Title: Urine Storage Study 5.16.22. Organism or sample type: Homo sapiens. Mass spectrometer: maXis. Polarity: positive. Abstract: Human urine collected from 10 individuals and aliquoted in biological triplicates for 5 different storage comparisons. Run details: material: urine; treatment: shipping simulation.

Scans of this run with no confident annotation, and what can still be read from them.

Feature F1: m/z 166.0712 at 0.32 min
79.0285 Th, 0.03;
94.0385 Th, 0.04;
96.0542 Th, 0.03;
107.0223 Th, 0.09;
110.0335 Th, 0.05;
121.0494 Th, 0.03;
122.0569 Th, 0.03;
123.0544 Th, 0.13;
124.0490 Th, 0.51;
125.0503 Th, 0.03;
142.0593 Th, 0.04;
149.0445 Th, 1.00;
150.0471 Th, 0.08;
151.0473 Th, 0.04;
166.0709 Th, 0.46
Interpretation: [M+H]+ of C6H7N5O; best candidate, uncertain: 7-MeG, Cn1cnc2nc(N)nc(O)c21. Likely class: Imidazopyrimidines. Estimated probability 0.65.
Fragment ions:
94.0385 = C4H4N3+ (C2H4N2O lost)
107.0223 = C5H3N2O+ (CH5N3 lost)
110.0335 = C4H4N3O+ (C2H4N2 lost)
124.0490 = C5H6N3O+ (CH2N2 lost)
149.0445 = C6H5N4O+ (NH3 lost)
166.0709 = precursor
Structure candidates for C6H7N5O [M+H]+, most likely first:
0.65 7-MeG, Cn1cnc2nc(N)nc(O)c21
0.06 9-Methylguanine, Cn1cnc2c(O)nc(N)nc21
0.29 not listed

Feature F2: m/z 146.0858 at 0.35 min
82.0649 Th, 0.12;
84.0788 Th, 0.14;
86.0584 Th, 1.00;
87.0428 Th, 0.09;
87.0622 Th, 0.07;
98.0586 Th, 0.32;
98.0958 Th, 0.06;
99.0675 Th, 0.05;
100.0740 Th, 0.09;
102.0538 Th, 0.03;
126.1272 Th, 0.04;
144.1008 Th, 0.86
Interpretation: Small ions: 98.0958 C6H12N+, 84.0788 C5H10N+. No confident formula. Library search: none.

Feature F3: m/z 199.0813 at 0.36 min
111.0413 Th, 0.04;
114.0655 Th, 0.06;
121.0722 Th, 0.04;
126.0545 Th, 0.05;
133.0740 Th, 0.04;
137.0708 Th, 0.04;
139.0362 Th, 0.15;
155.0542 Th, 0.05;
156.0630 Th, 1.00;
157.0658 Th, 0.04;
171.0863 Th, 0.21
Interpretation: C7H11N4O3+; most likely C7H10N4O3 as [M+H]+. No structure assigned.

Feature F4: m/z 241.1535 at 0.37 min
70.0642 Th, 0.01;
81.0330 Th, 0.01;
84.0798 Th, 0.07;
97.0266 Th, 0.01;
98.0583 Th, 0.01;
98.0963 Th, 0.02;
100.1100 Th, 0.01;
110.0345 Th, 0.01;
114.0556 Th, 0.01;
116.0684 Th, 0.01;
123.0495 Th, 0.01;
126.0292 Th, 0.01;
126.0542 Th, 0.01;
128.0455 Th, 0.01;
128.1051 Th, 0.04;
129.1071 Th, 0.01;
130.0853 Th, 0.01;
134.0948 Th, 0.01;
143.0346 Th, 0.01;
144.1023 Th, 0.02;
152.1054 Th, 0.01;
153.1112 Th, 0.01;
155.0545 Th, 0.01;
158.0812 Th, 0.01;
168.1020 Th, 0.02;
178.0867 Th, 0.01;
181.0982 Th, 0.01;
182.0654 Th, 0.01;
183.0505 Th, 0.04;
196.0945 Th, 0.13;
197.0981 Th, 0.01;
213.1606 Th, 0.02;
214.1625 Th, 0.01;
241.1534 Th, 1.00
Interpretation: Best ion formula, uncertain: C12H21N2O3+. Estimated probability 0.61.
Fragment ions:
70.0642 = C4H8N+ (C8H13NO3 lost)
84.0798 = C5H10N+ (C7H11NO3 lost)
97.0266 = C5H5O2+ (C7H16N2O lost)
98.0583 = C5H8NO+ (C7H13NO2 lost)
98.0963 = C6H12N+ (C6H9NO3 lost)
100.1100 = C6H14N+ (C6H7NO3 lost)
116.0684 = C5H10NO2+ (C7H11NO lost)
126.0542 = C6H8NO2+ (C6H13NO lost)
128.1051 = C7H14NO+ (C5H7NO2 lost)
130.0853 = C6H12NO2+ (C6H9NO lost)
134.0948 = C9H12N+ (C3H9NO3 lost)
152.1054 = C9H14NO+ (C3H7NO2 lost)
196.0945 = C10H14NO3+ (C2H7N lost)
241.1534 = precursor
Structure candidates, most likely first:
0.21 N,N-dimethyl-prolyl-proline, C[N+]1(C)CCCC1C(=O)N1CCCC1C(=O)O as [M]+
0.03 CN1CCCC(C(=O)N2CCCC2C(=O)O)C1 as [M+H]+
0.76 not listed

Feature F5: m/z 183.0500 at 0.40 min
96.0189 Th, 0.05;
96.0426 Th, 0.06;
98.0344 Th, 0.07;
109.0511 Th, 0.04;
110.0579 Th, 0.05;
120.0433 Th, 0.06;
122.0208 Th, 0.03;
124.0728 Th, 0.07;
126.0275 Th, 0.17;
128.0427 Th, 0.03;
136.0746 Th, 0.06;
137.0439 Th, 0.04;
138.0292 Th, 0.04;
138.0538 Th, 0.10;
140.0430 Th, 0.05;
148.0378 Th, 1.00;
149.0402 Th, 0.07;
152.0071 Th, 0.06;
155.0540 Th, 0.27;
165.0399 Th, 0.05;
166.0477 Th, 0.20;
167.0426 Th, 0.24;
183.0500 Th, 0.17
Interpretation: C6H7N4O3+; most likely C6H6N4O3 as [M+H]+. No structure assigned.

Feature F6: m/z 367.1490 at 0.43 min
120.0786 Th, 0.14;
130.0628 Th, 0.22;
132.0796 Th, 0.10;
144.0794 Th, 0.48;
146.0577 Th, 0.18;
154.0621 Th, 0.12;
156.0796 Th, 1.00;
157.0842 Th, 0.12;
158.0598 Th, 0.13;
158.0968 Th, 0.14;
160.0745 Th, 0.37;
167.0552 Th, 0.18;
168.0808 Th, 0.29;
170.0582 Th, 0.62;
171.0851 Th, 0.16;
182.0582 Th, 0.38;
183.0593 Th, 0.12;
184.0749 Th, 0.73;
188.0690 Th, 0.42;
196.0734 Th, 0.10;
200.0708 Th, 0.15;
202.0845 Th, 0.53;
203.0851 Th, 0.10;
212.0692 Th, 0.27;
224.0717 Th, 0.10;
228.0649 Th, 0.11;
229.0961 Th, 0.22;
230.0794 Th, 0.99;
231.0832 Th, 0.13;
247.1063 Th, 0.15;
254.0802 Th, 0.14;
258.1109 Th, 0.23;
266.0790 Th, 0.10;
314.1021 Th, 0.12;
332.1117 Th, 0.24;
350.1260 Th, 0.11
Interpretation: Small ions: 171.0851 C6H11N4O2+, 156.0796 C11H10N+, 144.0794 C10H10N+, 132.0796 C9H10N+. No confident formula. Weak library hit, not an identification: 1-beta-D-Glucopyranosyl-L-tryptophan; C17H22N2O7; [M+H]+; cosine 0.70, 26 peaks.

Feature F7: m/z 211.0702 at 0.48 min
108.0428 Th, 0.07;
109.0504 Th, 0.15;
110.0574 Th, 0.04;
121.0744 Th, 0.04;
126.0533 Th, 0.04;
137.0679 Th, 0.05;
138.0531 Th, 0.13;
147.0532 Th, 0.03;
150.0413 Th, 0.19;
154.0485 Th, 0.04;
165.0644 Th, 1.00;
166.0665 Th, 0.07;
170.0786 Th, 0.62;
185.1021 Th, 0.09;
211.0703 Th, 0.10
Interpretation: C9H11N2O4+; most likely C9H10N2O4 as [M+H]+. No structure assigned. Estimated probability 0.81.
Fragment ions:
108.0428 = C6H6NO+ (C3H5NO3 lost)
109.0504 = C6H7NO+•
121.0744 = C7H9N2+ (C2H2O4 lost)
126.0533 = C6H8NO2+ (C3H3NO2 lost)
138.0531 = C7H8NO2+ (C2H3NO2 lost)
150.0413 = C7H6N2O2+•
154.0485 = C7H8NO3+ (C2H3NO lost)
165.0644 = C8H9N2O2+ (CH2O2 lost)
211.0703 = precursor
Structure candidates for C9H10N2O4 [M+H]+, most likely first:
0.24 2-[(1-methyl-6-oxopyridine-3-carbonyl)amino]acetic acid, Cn1cc(C(=O)NCC(=O)O)ccc1=O
0.76 not listed

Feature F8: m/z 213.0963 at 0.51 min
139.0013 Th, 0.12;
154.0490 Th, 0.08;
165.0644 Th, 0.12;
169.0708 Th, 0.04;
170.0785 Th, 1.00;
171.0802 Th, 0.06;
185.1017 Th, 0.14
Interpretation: Best ion formula, uncertain: C8H13N4O3+.

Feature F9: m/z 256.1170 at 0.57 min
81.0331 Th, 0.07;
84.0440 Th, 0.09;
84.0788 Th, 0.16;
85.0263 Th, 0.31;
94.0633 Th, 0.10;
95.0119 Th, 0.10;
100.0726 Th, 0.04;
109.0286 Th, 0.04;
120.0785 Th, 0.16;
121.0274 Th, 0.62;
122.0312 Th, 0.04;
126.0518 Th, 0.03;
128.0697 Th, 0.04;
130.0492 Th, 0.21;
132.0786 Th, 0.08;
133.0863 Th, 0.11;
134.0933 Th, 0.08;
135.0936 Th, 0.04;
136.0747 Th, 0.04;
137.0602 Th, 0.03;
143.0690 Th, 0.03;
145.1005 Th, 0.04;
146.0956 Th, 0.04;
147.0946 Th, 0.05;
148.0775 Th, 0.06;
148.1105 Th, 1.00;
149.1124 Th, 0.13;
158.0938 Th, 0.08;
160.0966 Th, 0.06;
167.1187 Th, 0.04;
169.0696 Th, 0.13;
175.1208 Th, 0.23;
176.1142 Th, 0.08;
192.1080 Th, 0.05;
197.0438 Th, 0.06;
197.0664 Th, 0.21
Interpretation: [M+H]+ of C12H17NO5; best candidate, uncertain: 2-furoylcarnitine, C[N+](C)(C)CC(CC(=O)[O-])OC(=O)c1ccco1. Estimated probability 0.52.
Fragment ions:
81.0331 = C5H5O+ (C7H13NO4 lost)
84.0440 = C4H6NO+ (C8H12O4 lost)
84.0788 = C5H10N+ (C7H8O5 lost)
94.0633 = C6H8N+ (C6H10O5 lost)
95.0119 = C5H3O2+ (C7H15NO3 lost)
120.0785 = C8H10N+ (C4H8O5 lost)
121.0274 = C7H5O2+ (C5H13NO3 lost)
128.0697 = C6H10NO2+ (C6H8O3 lost)
130.0492 = C5H8NO3+ (C7H10O2 lost)
132.0786 = C9H10N+ (C3H8O5 lost)
133.0863 = C9H11N+•
148.1105 = C10H14N+ (C2H4O5 lost)
158.0938 = C11H12N+ (CH6O5 lost)
197.0438 = C9H9O5+ (C3H9N lost)
197.0664 = C9H11NO4+•
Structure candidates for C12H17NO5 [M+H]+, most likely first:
0.52 2-furoylcarnitine, C[N+](C)(C)CC(CC(=O)[O-])OC(=O)c1ccco1
0.48 not listed

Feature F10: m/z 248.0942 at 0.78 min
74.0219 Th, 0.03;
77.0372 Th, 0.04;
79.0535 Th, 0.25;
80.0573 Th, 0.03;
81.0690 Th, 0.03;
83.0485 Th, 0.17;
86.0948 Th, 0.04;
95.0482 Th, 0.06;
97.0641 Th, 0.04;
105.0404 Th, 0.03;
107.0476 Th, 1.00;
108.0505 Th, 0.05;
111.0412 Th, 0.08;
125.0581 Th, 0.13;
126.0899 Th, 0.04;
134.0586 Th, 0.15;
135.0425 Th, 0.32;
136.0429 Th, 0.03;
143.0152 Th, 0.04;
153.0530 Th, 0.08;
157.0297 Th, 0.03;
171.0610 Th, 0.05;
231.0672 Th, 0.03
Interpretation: Best ion formula, uncertain: C10H18NO4S+. Estimated probability 0.77.
Fragment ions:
79.0535 = C6H7+ (C4H11NO4S lost)
83.0485 = C5H7O+ (C5H11NO3S lost)
95.0482 = C6H7O+ (C4H11NO3S lost)
97.0641 = C6H9O+ (C4H9NO3S lost)
107.0476 = C7H7O+ (C3H11NO3S lost)
125.0581 = C7H9O2+ (C3H9NO2S lost)
135.0425 = C8H7O2+ (C2H11NO2S lost)
143.0152 = C6H7O2S+ (C4H11NO2 lost)
153.0530 = C8H9O3+ (C2H9NOS lost)

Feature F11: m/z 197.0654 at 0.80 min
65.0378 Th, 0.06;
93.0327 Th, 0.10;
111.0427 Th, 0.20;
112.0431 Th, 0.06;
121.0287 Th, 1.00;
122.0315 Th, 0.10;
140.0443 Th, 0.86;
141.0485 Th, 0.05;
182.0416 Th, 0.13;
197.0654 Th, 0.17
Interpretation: [M+H]+ of C7H8N4O3; best candidate, uncertain: 1,7-dimethyluric acid, Cn1c(=O)[nH]c2[nH]c(=O)n(C)c2c1=O. Estimated probability 0.63.
Fragment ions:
65.0378 = C5H5+ (C2H4N4O3 lost)
140.0443 = C5H6N3O2+ (C2H3NO lost)
182.0416 = C6H6N4O3+•
197.0654 = precursor
Structure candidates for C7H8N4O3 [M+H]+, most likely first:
0.63 1,7-dimethyluric acid, Cn1c(=O)[nH]c2[nH]c(=O)n(C)c2c1=O
0.04 1,3-dimethyluric acid, Cn1c(=O)c2[nH]c(=O)[nH]c2n(C)c1=O
0.33 not listed

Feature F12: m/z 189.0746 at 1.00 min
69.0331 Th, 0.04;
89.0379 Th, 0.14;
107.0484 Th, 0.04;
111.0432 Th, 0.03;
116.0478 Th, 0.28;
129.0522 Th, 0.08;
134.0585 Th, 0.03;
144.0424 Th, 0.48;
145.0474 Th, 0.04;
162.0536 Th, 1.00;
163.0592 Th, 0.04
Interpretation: Small ions: 116.0478 C8H6N+. No confident formula. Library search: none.

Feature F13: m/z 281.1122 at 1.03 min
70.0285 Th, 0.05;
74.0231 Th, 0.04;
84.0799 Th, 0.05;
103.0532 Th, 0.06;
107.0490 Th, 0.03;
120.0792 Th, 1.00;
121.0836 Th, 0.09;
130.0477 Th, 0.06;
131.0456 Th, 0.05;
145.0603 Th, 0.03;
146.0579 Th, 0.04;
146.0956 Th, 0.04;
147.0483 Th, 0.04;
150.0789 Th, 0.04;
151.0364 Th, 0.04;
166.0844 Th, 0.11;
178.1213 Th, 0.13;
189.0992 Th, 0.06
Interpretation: [M+H]+ of C13H16N2O5; best candidate, uncertain: beta-aspartyl-phenylalanine, NC(CC(=O)NC(Cc1ccccc1)C(=O)O)C(=O)O. Estimated probability 0.52.
Fragment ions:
70.0285 = C3H4NO+
74.0231 = C2H4NO2+
84.0799 = C5H10N+ (C8H7NO5 lost)
103.0532 = C8H7+ (C5H10N2O5 lost)
120.0792 = C8H10N+ (C5H7NO5 lost)
130.0477 = C5H8NO3+ (C8H9NO2 lost)
146.0579 = C9H8NO+ (C4H9NO4 lost)
146.0956 = C10H12N+ (C3H5NO5 lost)
166.0844 = C9H12NO2+ (C4H5NO3 lost)
178.1213 = C11H16NO+ (C2HNO4 lost)
189.0992 = C11H13N2O+ (C2H4O4 lost)
Structure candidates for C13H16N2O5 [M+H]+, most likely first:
0.52 beta-aspartyl-phenylalanine, NC(CC(=O)NC(Cc1ccccc1)C(=O)O)C(=O)O
0.06 Asp-Phe, NC(CC(=O)O)C(=O)NC(Cc1ccccc1)C(=O)O
0.42 not listed

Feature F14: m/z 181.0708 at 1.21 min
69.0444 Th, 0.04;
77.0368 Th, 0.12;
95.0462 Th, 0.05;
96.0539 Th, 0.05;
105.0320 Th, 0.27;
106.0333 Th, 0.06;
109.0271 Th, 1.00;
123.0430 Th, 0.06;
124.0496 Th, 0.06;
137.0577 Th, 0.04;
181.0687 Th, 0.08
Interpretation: [M+H]+ of C7H8N4O2; best candidate, uncertain: Theophylline, Cn1c(=O)c2[nH]cnc2n(C)c1=O. Estimated probability 0.56.
Fragment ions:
69.0444 = C3H5N2+ (C4H4N2O2 lost)
96.0539 = C4H6N3+ (C3H3NO2 lost)
124.0496 = C5H6N3O+ (C2H3NO lost)
181.0687 = precursor
Structure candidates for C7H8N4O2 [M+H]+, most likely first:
0.56 Theophylline, Cn1c(=O)c2[nH]cnc2n(C)c1=O
0.12 Cn1c2ncnc-2c(O)n(C)c1=O
0.32 not listed

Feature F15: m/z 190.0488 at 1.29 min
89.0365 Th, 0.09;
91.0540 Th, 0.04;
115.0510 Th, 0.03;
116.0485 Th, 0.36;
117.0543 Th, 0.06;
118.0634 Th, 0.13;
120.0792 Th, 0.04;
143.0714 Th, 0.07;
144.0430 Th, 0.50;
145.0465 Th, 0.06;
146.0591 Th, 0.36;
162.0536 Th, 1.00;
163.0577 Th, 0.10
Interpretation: [M+H]+ of C10H7NO3, probably Kynurenic acid, O=C(O)c1cc(=O)c2ccccc2[nH]1. Estimated probability 0.76.
Fragment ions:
116.0485 = C8H6N+ (C2H2O3 lost)
118.0634 = C8H8N+ (C2O3 lost)
144.0430 = C9H6NO+ (CH2O2 lost)
146.0591 = C9H8NO+ (CO2 lost)
162.0536 = C9H8NO2+ (CO lost)
Structure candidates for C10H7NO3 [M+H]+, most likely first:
0.76 Kynurenic acid, O=C(O)c1cc(=O)c2ccccc2[nH]1
0.05 8-hydroxy-2-quinolinecarboxylic acid, O=C(O)c1ccc2cccc(O)c2n1
0.19 not listed

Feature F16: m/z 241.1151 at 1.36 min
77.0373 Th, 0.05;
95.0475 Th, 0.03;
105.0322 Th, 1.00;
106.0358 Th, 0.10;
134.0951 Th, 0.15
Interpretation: Best ion formula, uncertain: C11H17N2O4+. Estimated probability 0.81.
Fragment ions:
77.0373 = C6H5+ (C5H12N2O4 lost)
105.0322 = C7H5O+ (C4H12N2O3 lost)
134.0951 = C9H12N+ (C2H5NO4 lost)
